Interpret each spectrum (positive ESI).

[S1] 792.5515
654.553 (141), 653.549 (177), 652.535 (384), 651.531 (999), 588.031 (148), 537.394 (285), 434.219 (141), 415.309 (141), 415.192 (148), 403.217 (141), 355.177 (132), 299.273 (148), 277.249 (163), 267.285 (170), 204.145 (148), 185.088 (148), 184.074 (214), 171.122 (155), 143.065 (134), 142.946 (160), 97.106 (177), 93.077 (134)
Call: Best ion formula, uncertain: C45H79NO8P+. Retention time: 484 s.

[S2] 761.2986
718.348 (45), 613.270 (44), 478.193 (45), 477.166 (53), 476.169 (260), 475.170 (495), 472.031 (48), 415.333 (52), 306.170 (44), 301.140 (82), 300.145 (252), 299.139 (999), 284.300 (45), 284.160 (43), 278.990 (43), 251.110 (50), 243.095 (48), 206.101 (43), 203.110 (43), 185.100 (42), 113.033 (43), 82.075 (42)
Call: [M+H]+ of C39H44N4O12; a weak lead is Bilirubin glucuronide, C=CC1=C(C)C(=Cc2[nH]c(Cc3[nH]c(C=C4NC(=O)C(C)=C4C=C)c(C)c3CCC(=O)O)c(CCC(=O)OC3OC(C(=O)O)C(O)C(O)C3O)c2C)NC1=O or something close to it. Class: Tetrapyrroles and derivatives. Confidence 0.52. Retention time: 351 s.
Assigned peaks: 284.160: C13H22N3O4+; 299.139: C17H19N2O3+; 300.145: C14H22NO6+; 306.170: C17H24NO4+; 475.170: C23H27N2O9+; 477.166: C26H25N2O7+; 478.193: C20H32NO12+
Structure candidates for C39H44N4O12 [M+H]+, most likely first: Bilirubin glucuronide, C=CC1=C(C)C(=Cc2[nH]c(Cc3[nH]c(C=C4NC(=O)C(C)=C4C=C)c(C)c3CCC(=O)O)c(CCC(=O)OC3OC(C(=O)O)C(O)C(O)C3O)c2C)NC1=O 0.22; mono(glucosyluronic acid)bilirubin, C=CC1=C(C)C(=Cc2[nH]c(Cc3[nH]c(C=C4NC(=O)C(C)=C4C=C)c(C)c3CCC(=O)OC3OC(C(=O)O)C(O)C(O)C3O)c(CCC(=O)O)c2C)NC1=O 0.21; C=CC1=C(C)C(=Cc2[nH]c(Cc3[nH]c(C=C4NC(=O)C(C)=C4C=C)c(C)c3CCC(=O)O)c(CCC(=O)OC3C(O)C(O)OC(C(=O)O)C3O)c2C)NC1=O 0.03; C=CC1=C(C)C(=Cc2[nH]c(Cc3[nH]c(C=C4NC(=O)C(C)=C4C=C)c(C)c3CCC(=O)O)c(CCC(=O)OC3C(O)OC(C(=O)O)C(O)C3O)c2C)NC1=O 0.03; something else 0.51

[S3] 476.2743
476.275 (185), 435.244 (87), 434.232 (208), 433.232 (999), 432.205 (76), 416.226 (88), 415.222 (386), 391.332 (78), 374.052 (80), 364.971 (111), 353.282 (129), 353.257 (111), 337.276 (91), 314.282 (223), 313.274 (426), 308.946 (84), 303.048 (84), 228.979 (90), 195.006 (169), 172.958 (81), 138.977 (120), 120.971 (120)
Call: Probably LPE 16:0, C21H44NO7P, as [M+Na]+. Confidence 0.75. Retention time: 407 s.
Assigned peaks: 313.274: C19H37O3+ (C2H7NNaO4P lost); 353.282: C18H42O4P+ (C3H2NNaO3 lost); 415.222: C19H37NaO6P+ (C2H7NO lost); 433.232: C19H39NaO7P+ (C2H5N lost); 476.275: C21H44NNaO7P+ precursor

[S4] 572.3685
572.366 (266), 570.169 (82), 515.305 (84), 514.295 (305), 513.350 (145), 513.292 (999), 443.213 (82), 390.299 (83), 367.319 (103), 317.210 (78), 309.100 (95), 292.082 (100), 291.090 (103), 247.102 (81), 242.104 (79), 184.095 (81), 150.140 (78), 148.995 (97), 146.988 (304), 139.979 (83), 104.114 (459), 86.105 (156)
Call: A weak lead: LPC 20:1 or its isomer PC O-20:1, C28H56NO7P, [M+Na]+. Confidence 0.58. Retention time: 456 s.
Assigned peaks: 184.095: C7H15NNaO3+; 390.299: C22H41NNaO3+ (C6H15O4P lost); 513.292: C25H47NaO7P+ (C3H9N lost); 572.366: C28H56NNaO7P+ precursor

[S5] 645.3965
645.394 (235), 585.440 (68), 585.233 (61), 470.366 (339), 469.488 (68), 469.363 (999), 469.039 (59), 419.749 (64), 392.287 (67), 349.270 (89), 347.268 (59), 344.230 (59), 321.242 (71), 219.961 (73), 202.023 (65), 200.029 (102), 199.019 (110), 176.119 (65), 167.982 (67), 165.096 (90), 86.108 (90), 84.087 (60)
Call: Best ion formula, uncertain: C35H58NaO9+. Confidence 0.88. Retention time: 465 s.
Assigned peaks: 349.270: C20H38NaO3+; 469.363: C29H50NaO3+ (C6H8O6 lost); 645.394: C35H58NaO9+ precursor

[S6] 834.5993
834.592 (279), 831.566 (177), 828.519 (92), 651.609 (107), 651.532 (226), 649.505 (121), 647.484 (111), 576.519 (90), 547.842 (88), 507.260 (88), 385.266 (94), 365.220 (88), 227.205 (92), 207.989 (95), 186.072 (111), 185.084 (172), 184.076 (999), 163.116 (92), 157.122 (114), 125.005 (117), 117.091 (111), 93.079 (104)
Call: Probably PC 40:6, C48H84NO8P, as [M+H]+. Confidence 0.75. Retention time: 593 s.
Assigned peaks: 117.091: C6H13O2+; 157.122: C9H17O2+; 184.076: C12H10NO+; 185.084: C12H11NO+•; 647.484: C39H68O5P+ (C9H17NO3 lost); 651.609: C45H79O2+ (C3H6NO6P lost); 834.592: C48H85NO8P+ precursor

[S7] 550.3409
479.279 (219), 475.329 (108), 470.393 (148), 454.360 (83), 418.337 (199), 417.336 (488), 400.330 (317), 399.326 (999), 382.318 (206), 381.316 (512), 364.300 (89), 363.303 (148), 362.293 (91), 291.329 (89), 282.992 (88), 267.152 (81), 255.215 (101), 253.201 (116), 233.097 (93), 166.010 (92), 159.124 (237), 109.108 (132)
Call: Ion formula C27H52NO8S+; adduct and structure open. Retention time: 318 s.

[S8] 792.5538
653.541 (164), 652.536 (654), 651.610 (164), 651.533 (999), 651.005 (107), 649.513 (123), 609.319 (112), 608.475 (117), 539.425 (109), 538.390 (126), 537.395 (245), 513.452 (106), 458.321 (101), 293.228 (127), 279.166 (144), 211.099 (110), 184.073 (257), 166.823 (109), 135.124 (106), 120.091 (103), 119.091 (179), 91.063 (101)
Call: Ion formula C45H79NO8P+; adduct and structure open. Retention time: 518 s.

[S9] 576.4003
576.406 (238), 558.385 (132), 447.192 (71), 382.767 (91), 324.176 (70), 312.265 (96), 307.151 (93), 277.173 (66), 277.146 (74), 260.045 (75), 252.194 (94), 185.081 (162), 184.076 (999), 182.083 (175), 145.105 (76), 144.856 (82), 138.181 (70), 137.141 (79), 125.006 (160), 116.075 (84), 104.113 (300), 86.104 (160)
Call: Probably LPC 22:2, C30H58NO7P, as [M+H]+. Retention time: 468 s.

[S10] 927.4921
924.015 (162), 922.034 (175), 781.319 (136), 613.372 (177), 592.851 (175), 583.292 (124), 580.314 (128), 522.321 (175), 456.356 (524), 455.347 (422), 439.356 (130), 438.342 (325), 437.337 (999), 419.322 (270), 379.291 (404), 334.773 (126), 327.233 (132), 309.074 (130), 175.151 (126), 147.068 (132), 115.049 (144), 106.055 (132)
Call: Ion formula C47H75O18+; adduct and structure open. This scan alone may not settle the call. Retention time: 302 s.

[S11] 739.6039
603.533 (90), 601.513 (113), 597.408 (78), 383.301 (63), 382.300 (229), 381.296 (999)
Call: Ion formula C42H84NaO8+; adduct and structure open. This scan alone may not settle the call. Confidence 0.94. Retention time: 557 s.
Assigned peaks: 381.296: C21H42NaO4+

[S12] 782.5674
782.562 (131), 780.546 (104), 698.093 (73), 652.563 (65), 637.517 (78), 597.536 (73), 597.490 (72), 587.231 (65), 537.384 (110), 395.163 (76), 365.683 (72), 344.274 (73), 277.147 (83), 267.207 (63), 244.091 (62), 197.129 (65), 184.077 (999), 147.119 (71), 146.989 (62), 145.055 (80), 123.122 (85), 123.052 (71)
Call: Probably PC 36:4, C44H80NO8P, as [M+H]+. Confidence 0.75. Retention time: 469 s.
Assigned peaks: 184.077: C12H10NO+; 197.129: C8H22O3P+; 267.207: C13H32O3P+; 597.536: C37H74O3P+ (C7H7NO5 lost); 782.562: C44H81NO8P+ precursor

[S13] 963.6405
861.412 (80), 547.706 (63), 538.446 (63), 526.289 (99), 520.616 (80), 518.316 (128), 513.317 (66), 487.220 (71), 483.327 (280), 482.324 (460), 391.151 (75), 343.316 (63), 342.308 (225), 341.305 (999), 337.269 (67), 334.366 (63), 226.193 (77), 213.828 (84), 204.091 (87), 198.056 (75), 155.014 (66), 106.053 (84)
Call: Best ion formula, uncertain: C46H97N2O14P2+. This scan alone may not settle the call. Confidence 0.73. Retention time: 439 s.
Assigned peaks: 204.091: C5H20NO3P2+; 337.269: C16H37N2O5+; 341.305: C21H41O3+; 538.446: C32H60NO5+

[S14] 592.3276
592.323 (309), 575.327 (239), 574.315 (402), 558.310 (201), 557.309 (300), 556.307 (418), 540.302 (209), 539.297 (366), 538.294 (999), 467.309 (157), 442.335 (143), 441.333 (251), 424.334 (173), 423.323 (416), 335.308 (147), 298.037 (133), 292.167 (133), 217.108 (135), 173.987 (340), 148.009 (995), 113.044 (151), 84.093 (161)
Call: Ion C30H51NNaO7S+, likely [M+Na]+ of C30H51NO7S; structure open. Class: Steroids and steroid derivatives. Confidence 0.79. Retention time: 326 s.
Assigned peaks: 217.108: C10H17O5+; 423.323: C27H44NaO2+ (C3H7NO5S lost); 441.333: C27H46NaO3+ (C3H5NO4S lost); 467.309: C26H45NO4S+•; 574.315: C30H49NNaO6S+ (H2O lost); 575.327: C30H50NNaO6S+•; 592.323: C30H51NNaO7S+ precursor

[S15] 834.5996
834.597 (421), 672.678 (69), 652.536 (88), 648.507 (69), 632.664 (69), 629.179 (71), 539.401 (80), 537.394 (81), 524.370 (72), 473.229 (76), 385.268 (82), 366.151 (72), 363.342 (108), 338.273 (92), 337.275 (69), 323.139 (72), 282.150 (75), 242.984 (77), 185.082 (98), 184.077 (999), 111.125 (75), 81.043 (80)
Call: Best ion formula, uncertain: C48H85NO8P+. Retention time: 556 s.

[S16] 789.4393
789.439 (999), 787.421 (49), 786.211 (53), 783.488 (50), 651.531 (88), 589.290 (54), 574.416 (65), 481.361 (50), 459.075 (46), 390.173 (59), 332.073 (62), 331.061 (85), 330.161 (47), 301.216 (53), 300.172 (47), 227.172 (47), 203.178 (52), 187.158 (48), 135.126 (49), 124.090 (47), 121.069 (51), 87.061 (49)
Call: Best ion formula, uncertain: C41H66NaO13+. Retention time: 344 s.

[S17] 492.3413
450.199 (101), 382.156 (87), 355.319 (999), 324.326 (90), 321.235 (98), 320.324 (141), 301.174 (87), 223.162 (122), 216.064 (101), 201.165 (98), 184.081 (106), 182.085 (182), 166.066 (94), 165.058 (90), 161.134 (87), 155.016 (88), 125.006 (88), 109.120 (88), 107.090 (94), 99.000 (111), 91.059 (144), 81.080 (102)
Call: Best ion formula, uncertain: C25H51NO6P+. This scan alone may not settle the call. Confidence 0.67. Retention time: 466 s.
Assigned peaks: 166.066: C12H8N+; 324.326: C21H42NO+ (C4H9O5P lost); 355.319: C22H43O3+ (C3H8NO3P lost)

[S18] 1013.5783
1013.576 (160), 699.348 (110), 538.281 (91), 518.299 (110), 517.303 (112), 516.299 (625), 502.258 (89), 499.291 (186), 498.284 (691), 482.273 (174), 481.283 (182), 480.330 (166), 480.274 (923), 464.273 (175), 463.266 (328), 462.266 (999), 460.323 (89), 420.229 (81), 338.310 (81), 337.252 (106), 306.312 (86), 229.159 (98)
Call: Best ion formula, uncertain: C52H89N2O13S2+. Another ion of the same compound would help confirm this. Confidence 0.84. Retention time: 287 s.
Assigned peaks: 229.159: C16H21O+; 1013.576: C52H89N2O13S2+ precursor

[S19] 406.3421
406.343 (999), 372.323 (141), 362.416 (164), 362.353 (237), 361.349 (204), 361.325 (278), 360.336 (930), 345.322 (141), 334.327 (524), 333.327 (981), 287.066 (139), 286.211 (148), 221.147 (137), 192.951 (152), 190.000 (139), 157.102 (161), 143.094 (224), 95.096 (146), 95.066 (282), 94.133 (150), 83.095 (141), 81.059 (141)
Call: Best ion formula, uncertain: C24H44N3O2+. Much of the strong signal is not assigned to this ion. Retention time: 386 s.

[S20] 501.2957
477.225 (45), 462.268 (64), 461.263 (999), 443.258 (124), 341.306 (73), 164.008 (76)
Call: Best ion formula, uncertain: C24H47NaO7P+. Another ion of the same compound would help confirm this. Confidence 0.66. Retention time: 447 s.
Assigned peaks: 341.306: C21H41O3+ (C3H6NaO4P lost)

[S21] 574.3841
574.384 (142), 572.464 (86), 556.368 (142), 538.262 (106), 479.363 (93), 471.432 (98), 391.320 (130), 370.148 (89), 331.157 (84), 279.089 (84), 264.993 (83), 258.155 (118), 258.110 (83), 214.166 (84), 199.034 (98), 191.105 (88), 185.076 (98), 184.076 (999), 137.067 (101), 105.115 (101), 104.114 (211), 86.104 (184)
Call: A weak lead: LPC 22:3, C30H56NO7P, [M+H]+. Confidence 0.58. Retention time: 444 s.
Assigned peaks: 184.076: C12H10NO+; 191.105: C12H15O2+; 258.110: C8H21NO6P+; 391.320: C25H43O3+ (C5H14NO4P lost); 479.363: C29H52O3P+ (CH5NO4 lost); 574.384: C30H57NO7P+ precursor

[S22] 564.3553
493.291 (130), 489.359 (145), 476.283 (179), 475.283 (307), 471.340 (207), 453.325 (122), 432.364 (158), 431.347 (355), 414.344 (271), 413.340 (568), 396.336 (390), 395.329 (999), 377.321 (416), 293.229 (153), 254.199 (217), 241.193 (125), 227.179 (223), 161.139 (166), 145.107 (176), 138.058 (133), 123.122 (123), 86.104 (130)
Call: Best ion formula, uncertain: C28H54NO8S+. Another ion of the same compound would help confirm this. Retention time: 334 s.

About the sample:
Organism or sample type: Mus musculus
Instrument: maXis
Preparation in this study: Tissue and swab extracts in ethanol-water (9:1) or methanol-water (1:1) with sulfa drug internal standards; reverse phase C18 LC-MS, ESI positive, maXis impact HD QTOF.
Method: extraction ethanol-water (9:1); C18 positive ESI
Extract: ethanol-water (9:1)
Health: healthy
Sex: female
Genotype: germ free
Data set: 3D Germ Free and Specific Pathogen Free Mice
Keywords: mouse
